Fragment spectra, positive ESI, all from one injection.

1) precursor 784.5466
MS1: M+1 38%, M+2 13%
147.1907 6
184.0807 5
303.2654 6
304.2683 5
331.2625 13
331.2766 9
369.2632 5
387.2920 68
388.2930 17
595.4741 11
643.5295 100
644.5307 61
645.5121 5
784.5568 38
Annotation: Likely formula C43H78NO9P ([M+H]+, ion C43H79NO9P+). Estimated probability 0.77. RT = 3.4 min Energy setting: 20.
Peak formulas, by exact mass: 184.0807 = C5H14NO6+; 303.2654 = C21H35O+; 331.2625 = C22H35O2+; 369.2632 = C21H37O5+; 643.5295 = C41H71O5+; 645.5121 = C40H69O6+; 784.5568 = C43H79NO9P+ precursor

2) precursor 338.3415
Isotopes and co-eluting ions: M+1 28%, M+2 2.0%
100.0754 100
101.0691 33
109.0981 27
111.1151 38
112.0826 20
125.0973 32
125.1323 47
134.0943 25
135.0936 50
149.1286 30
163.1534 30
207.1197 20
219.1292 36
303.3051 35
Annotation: Tentative composition C22H44NO+. This scan alone may not settle the call. Much of the strong signal is not assigned to this ion. RT = 3.5 min Energy setting: 20.

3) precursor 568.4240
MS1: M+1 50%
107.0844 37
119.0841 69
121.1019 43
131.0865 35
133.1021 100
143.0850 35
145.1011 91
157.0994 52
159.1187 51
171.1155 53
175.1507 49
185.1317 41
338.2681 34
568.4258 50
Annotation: Tentative composition C40H55O2+. The selected precursor is its M+1 isotope peak. Estimated probability 0.87. RT = 3.4 min Energy setting: 20.

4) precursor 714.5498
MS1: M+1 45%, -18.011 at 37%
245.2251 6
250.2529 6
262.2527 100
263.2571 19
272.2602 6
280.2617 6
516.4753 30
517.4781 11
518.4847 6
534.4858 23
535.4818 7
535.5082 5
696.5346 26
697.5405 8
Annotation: A weak lead: HexCer 34:2;O3, C40H75NO9, [M+H]+. Estimated probability 0.52. RT = 3.8 min Energy setting: 20.
Peak formulas, by exact mass: 245.2251 = C18H29+; 250.2529 = C17H32N+; 262.2527 = C18H32N+; 272.2602 = C16H34NO2+; 280.2617 = C18H34NO+; 516.4753 = C34H62NO2+; 534.4858 = C34H64NO3+; 535.4818 = C38H63O+; 535.5082 = C35H67O3+; 696.5346 = C40H74NO8+

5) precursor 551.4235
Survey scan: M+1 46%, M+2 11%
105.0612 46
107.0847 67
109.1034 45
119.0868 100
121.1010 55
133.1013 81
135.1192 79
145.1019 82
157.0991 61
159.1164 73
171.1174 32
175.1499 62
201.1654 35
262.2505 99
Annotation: Tentative composition C40H55O+. Class: Prenol lipids. Estimated probability 0.89. RT = 3.8 min Energy setting: 20.
Peak formulas, by exact mass: 107.0847 = C8H11+; 119.0868 = C9H11+; 121.1010 = C9H13+; 133.1013 = C10H13+; 145.1019 = C11H13+; 159.1164 = C12H15+; 171.1174 = C13H15+; 175.1499 = C13H19+; 201.1654 = C15H21+

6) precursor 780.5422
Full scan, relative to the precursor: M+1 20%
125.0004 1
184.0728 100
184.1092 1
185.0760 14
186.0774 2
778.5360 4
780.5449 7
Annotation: Likely the lipid PC 36:6 (C44H76NO8P, [M+H]+). The selected precursor is its M+2 isotope peak. Estimated probability 0.75. RT = 3.6 min Energy setting: 20.

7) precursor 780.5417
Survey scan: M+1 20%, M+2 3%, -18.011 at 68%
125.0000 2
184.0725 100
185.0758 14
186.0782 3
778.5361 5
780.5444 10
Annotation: Likely the lipid PC 36:6 (C44H76NO8P, [M+H]+). The selected precursor is its M+2 isotope peak. Estimated probability 0.82. RT = 3.6 min Energy setting: 20.

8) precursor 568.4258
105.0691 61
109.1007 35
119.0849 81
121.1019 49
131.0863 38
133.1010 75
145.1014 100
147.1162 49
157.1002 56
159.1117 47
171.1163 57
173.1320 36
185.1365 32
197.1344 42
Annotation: Tentative composition C40H55O2+. The selected precursor is its M+1 isotope peak. Estimated probability 0.80. RT = 3.5 min Energy setting: 20.

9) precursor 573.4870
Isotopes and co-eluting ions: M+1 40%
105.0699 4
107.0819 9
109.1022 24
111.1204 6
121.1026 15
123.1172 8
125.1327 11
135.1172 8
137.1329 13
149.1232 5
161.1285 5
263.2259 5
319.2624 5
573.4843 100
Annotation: Tentative composition C37H65O4+. This scan alone may not settle the call. Estimated probability 0.77. RT = 3.7 min Energy setting: 20.
Peak formulas, by exact mass: 105.0699 = C8H9+; 109.1022 = C8H13+; 121.1026 = C9H13+; 123.1172 = C9H15+; 125.1327 = C9H17+; 135.1172 = C10H15+; 137.1329 = C10H17+; 319.2624 = C21H35O2+; 573.4843 = C37H65O4+ precursor

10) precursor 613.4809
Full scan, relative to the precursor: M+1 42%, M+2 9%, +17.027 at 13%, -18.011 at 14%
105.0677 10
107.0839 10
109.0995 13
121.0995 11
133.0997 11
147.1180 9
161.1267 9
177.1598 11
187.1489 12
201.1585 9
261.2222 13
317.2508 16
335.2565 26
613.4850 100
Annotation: Likely formula C39H64O5 ([M+H]+, ion C39H65O5+). Estimated probability 0.76. RT = 3.5 min Energy setting: 20.
Peak formulas, by exact mass: 107.0839 = C8H11+; 109.0995 = C8H13+; 121.0995 = C9H13+; 133.0997 = C10H13+; 147.1180 = C11H15+; 187.1489 = C14H19+; 261.2222 = C18H29O+; 317.2508 = C21H33O2+; 335.2565 = C21H35O3+; 613.4850 = C39H65O5+ precursor

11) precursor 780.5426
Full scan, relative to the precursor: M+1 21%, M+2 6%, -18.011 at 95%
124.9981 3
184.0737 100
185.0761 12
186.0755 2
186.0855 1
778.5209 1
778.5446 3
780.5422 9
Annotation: Likely the lipid PC 36:6 (C44H76NO8P, [M+H]+). The selected precursor is its M+2 isotope peak. Estimated probability 0.75. RT = 3.7 min Energy setting: 20.

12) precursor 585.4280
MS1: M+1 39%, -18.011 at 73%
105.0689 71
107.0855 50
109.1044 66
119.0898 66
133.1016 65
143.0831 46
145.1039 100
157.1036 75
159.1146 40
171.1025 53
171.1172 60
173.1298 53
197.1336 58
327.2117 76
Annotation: Composition C40H57O3+; not identified further. Much of the strong signal is not assigned to this ion. RT = 3.4 min Energy setting: 20.

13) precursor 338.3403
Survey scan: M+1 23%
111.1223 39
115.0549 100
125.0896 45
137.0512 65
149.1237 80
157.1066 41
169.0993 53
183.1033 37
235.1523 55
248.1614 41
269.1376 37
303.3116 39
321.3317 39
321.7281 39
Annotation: Tentative composition C22H44NO+. This scan alone may not settle the call. Much of the strong signal is not assigned to this ion. RT = 3.5 min Energy setting: 20.

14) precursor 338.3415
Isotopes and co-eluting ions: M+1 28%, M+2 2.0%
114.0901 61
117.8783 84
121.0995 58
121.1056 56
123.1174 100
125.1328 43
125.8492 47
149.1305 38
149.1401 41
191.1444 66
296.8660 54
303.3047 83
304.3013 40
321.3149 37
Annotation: Tentative composition C22H44NO+. Much of the strong signal is not assigned to this ion. RT = 3.4 min Energy setting: 20.

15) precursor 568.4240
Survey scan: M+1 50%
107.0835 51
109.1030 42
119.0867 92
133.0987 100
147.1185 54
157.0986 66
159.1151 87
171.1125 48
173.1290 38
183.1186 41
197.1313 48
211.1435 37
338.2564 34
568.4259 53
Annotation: Tentative composition C40H55O2+. The selected precursor is its M+1 isotope peak. Estimated probability 0.86. RT = 3.4 min Energy setting: 20.

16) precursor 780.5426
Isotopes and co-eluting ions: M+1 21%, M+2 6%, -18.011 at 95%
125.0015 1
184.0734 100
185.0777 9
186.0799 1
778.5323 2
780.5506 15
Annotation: Likely the lipid PC 36:6 (C44H76NO8P, [M+H]+). The selected precursor is its M+2 isotope peak. Estimated probability 0.75. RT = 3.7 min Energy setting: 20.

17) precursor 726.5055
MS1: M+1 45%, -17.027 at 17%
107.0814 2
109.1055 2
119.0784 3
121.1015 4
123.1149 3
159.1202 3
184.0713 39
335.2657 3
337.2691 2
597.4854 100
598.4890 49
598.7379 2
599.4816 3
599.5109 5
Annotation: Composition C40H73NO8P+; not identified further. RT = 3.7 min Energy setting: 20.

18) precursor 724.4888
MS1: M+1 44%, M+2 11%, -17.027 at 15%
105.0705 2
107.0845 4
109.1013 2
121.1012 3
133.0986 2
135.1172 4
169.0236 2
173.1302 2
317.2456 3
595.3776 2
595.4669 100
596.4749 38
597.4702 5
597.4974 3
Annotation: Composition C40H71NO8P+; not identified further. RT = 3.5 min Energy setting: 20.

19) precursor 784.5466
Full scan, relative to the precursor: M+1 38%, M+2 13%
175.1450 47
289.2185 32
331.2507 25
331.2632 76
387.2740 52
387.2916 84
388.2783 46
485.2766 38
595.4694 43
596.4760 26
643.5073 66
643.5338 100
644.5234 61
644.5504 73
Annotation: Tentative composition C43H79NO9P+. This scan alone may not settle the call. Estimated probability 0.70. RT = 3.4 min Energy setting: 20.
Peak formulas, by exact mass: 289.2185 = C19H29O2+; 331.2632 = C22H35O2+; 387.2740 = C21H39O6+; 387.2916 = C25H39O3+; 595.4694 = C32H68O7P+; 643.5338 = C41H71O5+

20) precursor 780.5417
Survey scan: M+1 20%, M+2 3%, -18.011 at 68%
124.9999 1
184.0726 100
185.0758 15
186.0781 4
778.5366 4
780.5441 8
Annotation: Likely the lipid PC 36:6 (C44H76NO8P, [M+H]+). The selected precursor is its M+2 isotope peak. Estimated probability 0.75. RT = 3.7 min Energy setting: 20.

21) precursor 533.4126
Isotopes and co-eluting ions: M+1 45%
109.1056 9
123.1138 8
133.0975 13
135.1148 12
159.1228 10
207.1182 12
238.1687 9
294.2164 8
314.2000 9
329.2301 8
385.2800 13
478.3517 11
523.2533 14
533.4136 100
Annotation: Tentative composition C40H53+. Another ion of the same compound would help confirm this. RT = 3.5 min Energy setting: 20.

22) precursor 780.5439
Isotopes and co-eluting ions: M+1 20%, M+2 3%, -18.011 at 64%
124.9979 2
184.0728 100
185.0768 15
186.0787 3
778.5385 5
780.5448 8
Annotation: Likely formula C44H78NO8P ([M+H]+, ion C44H79NO8P+). This scan alone may not settle the call. Estimated probability 0.72. RT = 3.7 min Energy setting: 20.
Peak formulas, by exact mass: 184.0728 = C5H15NO4P+

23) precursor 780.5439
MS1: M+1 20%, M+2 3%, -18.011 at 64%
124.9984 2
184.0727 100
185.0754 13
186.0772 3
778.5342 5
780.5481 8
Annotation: Likely formula C44H78NO8P ([M+H]+, ion C44H79NO8P+). Class: Glycerophospholipids. This scan alone may not settle the call. Estimated probability 0.72. RT = 3.7 min Energy setting: 20.
Peak formulas, by exact mass: 184.0727 = C5H15NO4P+; 780.5481 = C44H79NO8P+ precursor

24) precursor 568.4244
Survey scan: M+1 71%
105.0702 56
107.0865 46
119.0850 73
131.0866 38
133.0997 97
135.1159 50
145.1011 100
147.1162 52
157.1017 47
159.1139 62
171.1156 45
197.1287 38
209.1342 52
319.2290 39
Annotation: By mass alone: 157.1017 C12H13+, 107.0865 C8H11+. No confident formula. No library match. RT = 3.5 min Energy setting: 20.

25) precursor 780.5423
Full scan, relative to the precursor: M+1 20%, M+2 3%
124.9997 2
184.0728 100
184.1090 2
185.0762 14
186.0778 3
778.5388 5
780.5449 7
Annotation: Likely the lipid PC 36:6 (C44H76NO8P, [M+H]+). The selected precursor is its M+2 isotope peak. Estimated probability 0.75. RT = 3.6 min Energy setting: 20.

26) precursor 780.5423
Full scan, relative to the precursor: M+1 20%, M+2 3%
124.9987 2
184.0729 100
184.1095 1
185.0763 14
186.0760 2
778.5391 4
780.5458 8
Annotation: Likely the lipid PC 36:6 (C44H76NO8P, [M+H]+). The selected precursor is its M+2 isotope peak. Estimated probability 0.82. RT = 3.6 min Energy setting: 20.

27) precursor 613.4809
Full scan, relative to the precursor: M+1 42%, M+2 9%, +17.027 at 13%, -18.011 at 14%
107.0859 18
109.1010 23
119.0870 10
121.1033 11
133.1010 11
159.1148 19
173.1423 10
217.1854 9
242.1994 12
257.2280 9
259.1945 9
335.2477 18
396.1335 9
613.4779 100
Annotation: Tentative composition C39H65O5+. This scan alone may not settle the call. RT = 3.6 min Energy setting: 20.

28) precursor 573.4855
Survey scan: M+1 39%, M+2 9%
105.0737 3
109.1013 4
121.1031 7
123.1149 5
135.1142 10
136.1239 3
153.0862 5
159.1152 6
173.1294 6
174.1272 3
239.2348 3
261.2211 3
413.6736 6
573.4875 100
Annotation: Tentative composition C37H65O4+. This scan alone may not settle the call. RT = 3.7 min Energy setting: 20.

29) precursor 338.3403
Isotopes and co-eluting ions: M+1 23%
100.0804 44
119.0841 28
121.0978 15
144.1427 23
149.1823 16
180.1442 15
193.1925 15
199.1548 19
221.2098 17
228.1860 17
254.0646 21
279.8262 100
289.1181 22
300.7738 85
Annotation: Tentative composition C22H44NO+. This scan alone may not settle the call. Much of the strong signal is not assigned to this ion. RT = 3.5 min Energy setting: 20.

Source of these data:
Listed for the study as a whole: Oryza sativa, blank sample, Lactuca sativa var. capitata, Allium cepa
Mass spectrometer: Waters Xevo G2 Q-Tof
Sample metadata: growth med: soil (promix and vermiculite); organism: Cucumis sativus; cultivar: Syakitto; tissue: leaf, stem
Title: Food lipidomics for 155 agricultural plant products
